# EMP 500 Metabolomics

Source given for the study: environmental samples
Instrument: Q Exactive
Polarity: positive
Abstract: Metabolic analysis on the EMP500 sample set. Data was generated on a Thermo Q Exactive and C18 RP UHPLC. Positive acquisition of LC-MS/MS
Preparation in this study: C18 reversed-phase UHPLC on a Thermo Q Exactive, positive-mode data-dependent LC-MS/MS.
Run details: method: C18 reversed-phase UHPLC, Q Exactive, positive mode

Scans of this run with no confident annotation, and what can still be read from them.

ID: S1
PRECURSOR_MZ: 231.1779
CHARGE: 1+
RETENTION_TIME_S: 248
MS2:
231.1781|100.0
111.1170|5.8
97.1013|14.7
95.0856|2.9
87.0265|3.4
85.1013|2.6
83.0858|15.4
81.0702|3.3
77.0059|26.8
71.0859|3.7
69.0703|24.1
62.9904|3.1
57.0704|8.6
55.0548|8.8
Likely formula C13H26OS ([M+H]+, ion C13H27OS+). A better scan would help confirm this. (p = 0.71).
Fragment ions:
- 231.1781 C13H27OS+ (precursor)
- 111.1170 C8H15+
- 97.1013 C7H13+
- 95.0856 C7H11+
- 87.0265 C4H7S+
- 85.1013 C6H13+
- 83.0858 C6H11+
- 81.0702 C6H9+
- 77.0059 C2H5OS+
- 71.0859 C5H11+
- 69.0703 C5H9+
- 62.9904 CH3OS+
- 57.0704 C4H9+
- 55.0548 C4H7+

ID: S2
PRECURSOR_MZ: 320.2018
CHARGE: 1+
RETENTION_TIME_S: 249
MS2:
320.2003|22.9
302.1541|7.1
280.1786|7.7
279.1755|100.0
Tentative composition C22H26NO+. Another ion of the same compound would help confirm this. (p = 0.51).
Fragment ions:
- 320.2003 C22H26NO+ (precursor)
- 279.1755 C20H23O+ (loss of C2H3N)

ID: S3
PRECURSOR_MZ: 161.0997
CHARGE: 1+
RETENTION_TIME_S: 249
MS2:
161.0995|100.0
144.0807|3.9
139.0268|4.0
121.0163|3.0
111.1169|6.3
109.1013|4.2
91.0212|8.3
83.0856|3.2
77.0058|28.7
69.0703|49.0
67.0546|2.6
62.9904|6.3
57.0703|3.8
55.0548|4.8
Likely formula C8H16OS ([M+H]+, ion C8H17OS+). (p = 0.84).
Fragment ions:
- 161.0995 C8H17OS+ (precursor)
- 111.1169 C8H15+ (loss of H2OS)
- 109.1013 C8H13+ (loss of H4OS)
- 91.0212 C3H7OS+ (loss of C5H10)
- 83.0856 C6H11+ (loss of C2H6OS)
- 77.0058 C2H5OS+ (loss of C6H12)
- 69.0703 C5H9+ (loss of C3H8OS)
- 67.0546 C5H7+ (loss of C3H10OS)
- 62.9904 CH3OS+ (loss of C7H14)
- 57.0703 C4H9+
- 55.0548 C4H7+
Possible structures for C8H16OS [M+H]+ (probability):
- 1-sulfinyloctane, CCCCCCCC=S=O 22%
- 3-butyl-1-oxido-2,3,4,5-tetrahydrothiophen-1-ium, CCCCC1CC[S+]([O-])C1 4%
- 2,4,6-trimethylthiane 1-oxide, CC1CC(C)S(=O)C(C)C1 4%
- something else 70%
